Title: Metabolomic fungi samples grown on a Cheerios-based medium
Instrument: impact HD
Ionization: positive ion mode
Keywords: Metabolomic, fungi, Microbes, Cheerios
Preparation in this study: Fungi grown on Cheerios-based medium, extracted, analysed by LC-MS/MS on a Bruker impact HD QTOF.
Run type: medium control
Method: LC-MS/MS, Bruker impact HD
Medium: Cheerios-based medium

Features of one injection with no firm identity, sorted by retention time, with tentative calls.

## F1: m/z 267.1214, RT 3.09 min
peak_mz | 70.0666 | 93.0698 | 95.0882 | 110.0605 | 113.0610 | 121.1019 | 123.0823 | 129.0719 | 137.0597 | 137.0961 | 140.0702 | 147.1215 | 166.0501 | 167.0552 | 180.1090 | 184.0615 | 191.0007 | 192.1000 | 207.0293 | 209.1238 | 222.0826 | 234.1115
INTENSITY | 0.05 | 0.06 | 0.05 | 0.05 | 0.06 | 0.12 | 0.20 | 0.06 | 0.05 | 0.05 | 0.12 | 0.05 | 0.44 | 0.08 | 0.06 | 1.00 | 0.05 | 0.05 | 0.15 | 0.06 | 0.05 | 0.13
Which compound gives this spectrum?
Tentative composition C14H19O5+. A better scan would help confirm this. Much of the strong signal is not assigned to this ion.

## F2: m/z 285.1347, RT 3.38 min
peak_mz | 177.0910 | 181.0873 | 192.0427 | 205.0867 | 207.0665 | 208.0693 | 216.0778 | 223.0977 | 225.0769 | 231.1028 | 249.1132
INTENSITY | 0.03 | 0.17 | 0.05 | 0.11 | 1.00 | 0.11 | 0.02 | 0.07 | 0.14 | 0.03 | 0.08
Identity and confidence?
Tentative formulas, best first: C15H17N4O2+ (82% of fragment height). The first would be C15H16N4O2 as [M+H]+.

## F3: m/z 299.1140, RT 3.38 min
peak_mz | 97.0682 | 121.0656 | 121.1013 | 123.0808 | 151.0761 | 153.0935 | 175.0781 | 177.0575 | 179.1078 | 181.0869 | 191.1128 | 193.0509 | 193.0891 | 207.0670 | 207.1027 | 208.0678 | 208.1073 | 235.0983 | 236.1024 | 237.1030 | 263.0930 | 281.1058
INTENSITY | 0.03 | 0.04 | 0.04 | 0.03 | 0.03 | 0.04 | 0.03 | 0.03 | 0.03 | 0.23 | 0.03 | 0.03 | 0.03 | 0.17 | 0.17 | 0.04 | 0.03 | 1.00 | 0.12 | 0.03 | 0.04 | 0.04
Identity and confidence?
Tentative composition C14H19O7+. Another ion of the same compound would help confirm this.

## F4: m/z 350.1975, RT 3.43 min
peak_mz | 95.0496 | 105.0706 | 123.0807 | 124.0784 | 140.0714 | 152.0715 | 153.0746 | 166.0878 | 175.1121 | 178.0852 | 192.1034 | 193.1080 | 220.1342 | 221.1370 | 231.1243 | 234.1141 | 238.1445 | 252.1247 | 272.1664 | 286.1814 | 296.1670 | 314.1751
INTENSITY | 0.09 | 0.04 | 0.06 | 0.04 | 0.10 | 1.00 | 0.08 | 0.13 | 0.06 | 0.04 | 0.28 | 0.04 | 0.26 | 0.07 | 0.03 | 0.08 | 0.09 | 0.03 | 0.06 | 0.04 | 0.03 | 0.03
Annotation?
C19H28NO5+; most likely C19H27NO5 as [M+H]+. No structure assigned. Estimated probability 0.71.
Chance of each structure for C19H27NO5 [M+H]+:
43% Cladosporiumin A, CC(C)=C1NC(=O)C(CC=CCC(C)O)(C2CC(=O)OC(C)C2)C1=O
57% other

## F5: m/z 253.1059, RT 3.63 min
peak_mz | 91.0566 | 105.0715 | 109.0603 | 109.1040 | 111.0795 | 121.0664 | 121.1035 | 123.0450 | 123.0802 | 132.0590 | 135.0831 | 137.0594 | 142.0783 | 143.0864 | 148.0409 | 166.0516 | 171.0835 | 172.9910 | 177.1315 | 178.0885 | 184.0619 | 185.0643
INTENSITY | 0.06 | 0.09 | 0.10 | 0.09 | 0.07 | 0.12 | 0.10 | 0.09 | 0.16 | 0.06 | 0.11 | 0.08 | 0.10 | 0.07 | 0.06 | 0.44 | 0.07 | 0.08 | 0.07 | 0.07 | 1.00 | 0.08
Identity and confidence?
Tentative composition C13H17O5+. A better scan would help confirm this. Much of the strong signal is not assigned to this ion.

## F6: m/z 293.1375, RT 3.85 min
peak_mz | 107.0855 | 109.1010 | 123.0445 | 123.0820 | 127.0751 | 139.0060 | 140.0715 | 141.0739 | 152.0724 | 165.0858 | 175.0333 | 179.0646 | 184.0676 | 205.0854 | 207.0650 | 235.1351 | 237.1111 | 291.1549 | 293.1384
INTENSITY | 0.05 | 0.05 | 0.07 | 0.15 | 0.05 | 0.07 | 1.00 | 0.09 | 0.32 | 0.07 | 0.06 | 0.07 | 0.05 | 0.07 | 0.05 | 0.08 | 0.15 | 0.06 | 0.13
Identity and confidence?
The ion is C16H21O5+. A better scan would help confirm this. Much of the strong signal is not assigned to this ion.

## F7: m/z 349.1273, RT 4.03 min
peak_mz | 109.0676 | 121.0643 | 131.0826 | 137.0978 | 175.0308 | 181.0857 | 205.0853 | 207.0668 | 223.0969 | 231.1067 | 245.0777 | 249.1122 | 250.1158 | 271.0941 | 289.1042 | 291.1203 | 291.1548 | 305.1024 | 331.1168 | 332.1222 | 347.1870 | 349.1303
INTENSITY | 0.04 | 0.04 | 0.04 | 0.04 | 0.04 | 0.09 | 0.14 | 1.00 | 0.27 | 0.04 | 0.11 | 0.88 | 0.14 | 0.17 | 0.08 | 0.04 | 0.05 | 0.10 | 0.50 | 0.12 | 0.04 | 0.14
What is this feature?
C18H21O7+; most likely C18H20O7 as [M+H]+. No structure assigned. A better scan would help confirm this. Estimated probability 0.87.

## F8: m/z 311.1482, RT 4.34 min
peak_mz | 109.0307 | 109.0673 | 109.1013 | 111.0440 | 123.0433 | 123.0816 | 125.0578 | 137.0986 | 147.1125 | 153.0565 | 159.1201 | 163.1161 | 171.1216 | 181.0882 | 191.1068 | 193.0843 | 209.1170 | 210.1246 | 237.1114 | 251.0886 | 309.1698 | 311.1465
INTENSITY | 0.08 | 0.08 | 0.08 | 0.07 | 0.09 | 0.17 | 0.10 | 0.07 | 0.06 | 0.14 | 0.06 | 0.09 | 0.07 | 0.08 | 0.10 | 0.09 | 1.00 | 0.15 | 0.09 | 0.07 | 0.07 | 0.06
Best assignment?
C16H23O6+; most likely C16H22O6 as [M+H]+. No structure assigned. Estimated probability 0.81.

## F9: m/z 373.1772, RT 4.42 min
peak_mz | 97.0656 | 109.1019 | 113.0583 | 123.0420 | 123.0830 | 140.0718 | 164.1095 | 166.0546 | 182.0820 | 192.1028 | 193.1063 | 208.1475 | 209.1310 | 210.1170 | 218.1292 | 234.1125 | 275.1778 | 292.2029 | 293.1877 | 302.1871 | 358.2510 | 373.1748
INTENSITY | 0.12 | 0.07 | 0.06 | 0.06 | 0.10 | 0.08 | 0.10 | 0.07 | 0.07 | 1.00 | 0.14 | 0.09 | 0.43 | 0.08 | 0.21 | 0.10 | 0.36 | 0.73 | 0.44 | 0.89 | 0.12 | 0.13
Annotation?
Fragments with one fitting formula: 109.1019 C8H13+, 97.0656 C6H9O+.

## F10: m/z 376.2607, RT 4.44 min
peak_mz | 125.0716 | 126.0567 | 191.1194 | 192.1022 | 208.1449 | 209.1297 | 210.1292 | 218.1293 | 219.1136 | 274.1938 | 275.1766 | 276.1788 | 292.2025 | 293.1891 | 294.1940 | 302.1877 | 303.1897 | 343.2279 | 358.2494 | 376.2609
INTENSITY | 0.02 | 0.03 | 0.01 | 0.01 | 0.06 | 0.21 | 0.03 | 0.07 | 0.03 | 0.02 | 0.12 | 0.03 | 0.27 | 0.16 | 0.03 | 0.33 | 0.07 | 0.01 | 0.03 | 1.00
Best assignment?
Likely CC(C)(C)C(=O)Nc1cc(NC(=O)C(C)(C)C)cc(NC(=O)C(C)(C)C)c1 (C21H33N3O3, [M+H]+). Class: Benzene and substituted derivatives. Estimated probability 0.71.
Chance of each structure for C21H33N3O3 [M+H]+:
71% CC(C)(C)C(=O)Nc1cc(NC(=O)C(C)(C)C)cc(NC(=O)C(C)(C)C)c1
29% other

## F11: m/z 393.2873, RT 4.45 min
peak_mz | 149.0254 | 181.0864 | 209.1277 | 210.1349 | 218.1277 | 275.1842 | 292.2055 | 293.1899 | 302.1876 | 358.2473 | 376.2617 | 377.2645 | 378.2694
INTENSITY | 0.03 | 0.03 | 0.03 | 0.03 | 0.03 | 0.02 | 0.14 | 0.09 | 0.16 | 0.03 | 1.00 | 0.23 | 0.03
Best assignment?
Tentatively CC(C)(C)C(=O)Nc1cc(NC(=O)C(C)(C)C)cc(NC(=O)C(C)(C)C)c1 (C21H33N3O3, [M+NH4]+). Class: Benzene and substituted derivatives. Estimated probability 0.66.
Chance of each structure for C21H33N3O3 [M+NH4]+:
66% CC(C)(C)C(=O)Nc1cc(NC(=O)C(C)(C)C)cc(NC(=O)C(C)(C)C)c1
5% N-[3,5-bis(2-methylbutanoylamino)phenyl]-2-methylbutanamide, CCC(C)C(=O)Nc1cc(NC(=O)C(C)CC)cc(NC(=O)C(C)CC)c1
29% other

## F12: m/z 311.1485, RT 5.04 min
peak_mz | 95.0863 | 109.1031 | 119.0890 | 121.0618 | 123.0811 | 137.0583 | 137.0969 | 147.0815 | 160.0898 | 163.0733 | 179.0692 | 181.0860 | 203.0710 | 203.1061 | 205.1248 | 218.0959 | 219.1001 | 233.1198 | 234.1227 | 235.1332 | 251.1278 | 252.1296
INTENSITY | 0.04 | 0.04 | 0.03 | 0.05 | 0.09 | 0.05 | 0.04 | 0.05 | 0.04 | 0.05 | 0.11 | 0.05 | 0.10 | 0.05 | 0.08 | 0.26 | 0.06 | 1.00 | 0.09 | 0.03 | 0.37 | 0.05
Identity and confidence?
Tentative composition C14H24NaO6+. A better scan would help confirm this. Much of the strong signal is not assigned to this ion.

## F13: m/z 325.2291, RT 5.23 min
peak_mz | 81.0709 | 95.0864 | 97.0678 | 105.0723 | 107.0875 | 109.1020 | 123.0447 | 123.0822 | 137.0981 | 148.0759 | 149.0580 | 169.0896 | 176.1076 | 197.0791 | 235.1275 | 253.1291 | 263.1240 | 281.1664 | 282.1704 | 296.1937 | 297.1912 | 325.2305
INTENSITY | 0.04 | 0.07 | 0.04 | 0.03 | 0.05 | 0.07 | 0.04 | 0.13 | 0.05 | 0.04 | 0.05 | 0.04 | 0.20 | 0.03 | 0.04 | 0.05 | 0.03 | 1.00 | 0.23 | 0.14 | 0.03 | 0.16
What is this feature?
The ion is C21H29N2O+. Class: Benzene and substituted derivatives. A better scan would help confirm this. Estimated probability 0.93.

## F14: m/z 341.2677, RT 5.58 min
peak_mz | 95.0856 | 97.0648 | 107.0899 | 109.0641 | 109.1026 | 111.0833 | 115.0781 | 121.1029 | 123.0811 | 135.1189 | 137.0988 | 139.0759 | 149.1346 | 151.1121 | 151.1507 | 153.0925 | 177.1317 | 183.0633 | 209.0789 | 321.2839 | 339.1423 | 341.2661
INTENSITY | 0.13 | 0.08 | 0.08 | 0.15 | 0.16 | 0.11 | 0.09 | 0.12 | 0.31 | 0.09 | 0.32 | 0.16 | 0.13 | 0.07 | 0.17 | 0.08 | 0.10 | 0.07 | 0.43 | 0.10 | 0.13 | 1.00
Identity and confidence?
Tentative composition C20H37O4+.

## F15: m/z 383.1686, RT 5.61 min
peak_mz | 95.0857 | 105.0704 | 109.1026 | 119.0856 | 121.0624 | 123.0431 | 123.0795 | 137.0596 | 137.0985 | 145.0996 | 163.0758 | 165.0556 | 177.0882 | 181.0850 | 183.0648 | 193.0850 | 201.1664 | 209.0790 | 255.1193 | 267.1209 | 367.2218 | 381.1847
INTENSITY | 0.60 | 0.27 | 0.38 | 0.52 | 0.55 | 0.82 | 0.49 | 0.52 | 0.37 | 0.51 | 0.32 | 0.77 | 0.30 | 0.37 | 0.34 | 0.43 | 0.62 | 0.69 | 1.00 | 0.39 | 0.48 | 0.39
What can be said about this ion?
Tentative composition C19H27O8+. A better scan would help confirm this. Estimated probability 0.80.

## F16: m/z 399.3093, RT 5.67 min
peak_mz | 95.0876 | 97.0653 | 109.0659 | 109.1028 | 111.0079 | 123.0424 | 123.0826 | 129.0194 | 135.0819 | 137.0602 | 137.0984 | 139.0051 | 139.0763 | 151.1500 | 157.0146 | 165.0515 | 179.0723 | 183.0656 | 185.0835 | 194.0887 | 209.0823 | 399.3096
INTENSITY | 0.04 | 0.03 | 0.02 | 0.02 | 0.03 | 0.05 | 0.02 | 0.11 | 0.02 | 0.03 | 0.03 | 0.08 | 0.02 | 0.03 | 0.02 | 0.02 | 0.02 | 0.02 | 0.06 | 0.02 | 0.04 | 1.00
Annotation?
Fragments with one fitting formula: 139.0763 C8H11O2+, 111.0079 C5H3O3+, 109.0659 C7H9O+, 97.0653 C6H9O+.

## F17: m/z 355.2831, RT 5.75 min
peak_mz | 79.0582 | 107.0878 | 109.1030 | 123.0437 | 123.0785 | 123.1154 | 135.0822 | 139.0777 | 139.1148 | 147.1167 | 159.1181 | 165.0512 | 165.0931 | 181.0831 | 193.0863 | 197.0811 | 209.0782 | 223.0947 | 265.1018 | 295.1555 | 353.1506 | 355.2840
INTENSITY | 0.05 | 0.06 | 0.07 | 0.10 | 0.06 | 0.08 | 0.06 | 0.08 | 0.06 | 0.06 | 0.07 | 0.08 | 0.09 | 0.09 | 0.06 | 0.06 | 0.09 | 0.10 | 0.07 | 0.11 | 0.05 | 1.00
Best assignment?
The ion is C21H39O4+. A better scan would help confirm this.

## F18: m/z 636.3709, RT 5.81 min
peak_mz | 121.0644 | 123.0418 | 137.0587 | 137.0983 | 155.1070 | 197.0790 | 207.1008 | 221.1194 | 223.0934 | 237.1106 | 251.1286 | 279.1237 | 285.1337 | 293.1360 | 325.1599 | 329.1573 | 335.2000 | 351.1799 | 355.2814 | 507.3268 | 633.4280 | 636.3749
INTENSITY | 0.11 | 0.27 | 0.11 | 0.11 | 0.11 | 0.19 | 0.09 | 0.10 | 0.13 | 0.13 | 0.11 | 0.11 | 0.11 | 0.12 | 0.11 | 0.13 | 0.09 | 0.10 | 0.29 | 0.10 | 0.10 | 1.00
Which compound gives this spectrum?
Tentative formulas, best first: C32H55NNaO10+ (91% of fragment height). Precursor loses C5H7NO3 to 507.3268. Fragments with one fitting formula: 155.1070 C9H15O2+.

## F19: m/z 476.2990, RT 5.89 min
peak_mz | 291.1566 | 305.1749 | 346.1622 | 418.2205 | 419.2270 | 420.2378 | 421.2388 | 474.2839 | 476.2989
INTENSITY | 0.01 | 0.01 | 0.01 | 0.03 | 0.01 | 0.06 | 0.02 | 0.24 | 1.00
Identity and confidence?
Tentative composition C25H43NNaO6+. A better scan would help confirm this.

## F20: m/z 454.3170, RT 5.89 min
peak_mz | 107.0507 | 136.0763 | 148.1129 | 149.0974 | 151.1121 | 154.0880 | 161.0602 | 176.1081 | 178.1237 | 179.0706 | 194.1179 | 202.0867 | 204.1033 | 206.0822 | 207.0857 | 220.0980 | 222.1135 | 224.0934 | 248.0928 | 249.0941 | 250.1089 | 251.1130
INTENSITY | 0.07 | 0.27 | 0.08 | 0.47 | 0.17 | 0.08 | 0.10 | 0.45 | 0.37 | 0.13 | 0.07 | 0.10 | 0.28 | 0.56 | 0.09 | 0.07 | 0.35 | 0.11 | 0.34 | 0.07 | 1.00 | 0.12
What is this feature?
Tentative composition C25H44NO6+. Another ion of the same compound would help confirm this.

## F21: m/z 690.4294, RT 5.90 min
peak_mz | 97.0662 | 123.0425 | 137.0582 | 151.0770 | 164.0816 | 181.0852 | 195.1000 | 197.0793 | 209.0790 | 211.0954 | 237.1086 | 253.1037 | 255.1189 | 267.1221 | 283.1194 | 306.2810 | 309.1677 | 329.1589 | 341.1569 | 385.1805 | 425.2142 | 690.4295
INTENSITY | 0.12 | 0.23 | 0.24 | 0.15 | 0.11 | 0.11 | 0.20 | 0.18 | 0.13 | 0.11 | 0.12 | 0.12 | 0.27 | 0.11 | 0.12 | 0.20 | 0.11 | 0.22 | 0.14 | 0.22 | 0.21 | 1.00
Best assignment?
C35H61N3NaO9+; most likely C35H61N3O9 as [M+Na]+. No structure assigned. Another ion of the same compound would help confirm this. Estimated probability 0.77.

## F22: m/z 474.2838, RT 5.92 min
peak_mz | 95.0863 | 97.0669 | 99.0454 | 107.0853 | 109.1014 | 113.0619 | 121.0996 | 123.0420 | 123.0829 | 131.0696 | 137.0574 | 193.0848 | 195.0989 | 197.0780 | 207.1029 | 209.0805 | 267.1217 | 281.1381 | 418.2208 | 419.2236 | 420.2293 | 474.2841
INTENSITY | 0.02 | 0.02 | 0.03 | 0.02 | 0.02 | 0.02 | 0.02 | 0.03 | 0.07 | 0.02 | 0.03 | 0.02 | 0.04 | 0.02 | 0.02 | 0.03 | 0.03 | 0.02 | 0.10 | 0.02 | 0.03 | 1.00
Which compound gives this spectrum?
Tentative composition C27H40NO6+. A better scan would help confirm this. Estimated probability 0.80.
